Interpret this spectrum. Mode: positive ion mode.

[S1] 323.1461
85.0648, 0.06 [C5H9O+];
113.0593, 0.07 [C6H9O2+];
123.0800, 0.06 [C8H11O+];
177.0877, 0.09 [C9H14NaO2+];
235.1285, 0.08;
265.1045, 0.24 [C12H18NaO5+];
272.0522, 0.07;
323.1462, 1.00 [C15H24NaO6+ precursor]
Best ion formula, uncertain: C15H24NaO6+. Confidence 0.77. tR 376 s.
Candidates for C15H24O6 [M+Na]+, with the chance of each: CC(=O)C(C(C)=O)C1OC(C)(C)OC1C1COC(C)(C)O1 0.10; other 0.90

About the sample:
Species: Ceratotherium simum simum (southern white rhinoceros)
Instrument: Q Exactive
Sex: female
Latitude and longitude as deposited: 32.88 N, 117.23 W
Material: feces
Extract: methanol-water (1:1)
Health: healthy
Method: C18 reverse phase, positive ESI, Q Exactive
Setting: zoo
Dataset: SD Zoo - Rhino fecal samples 2019
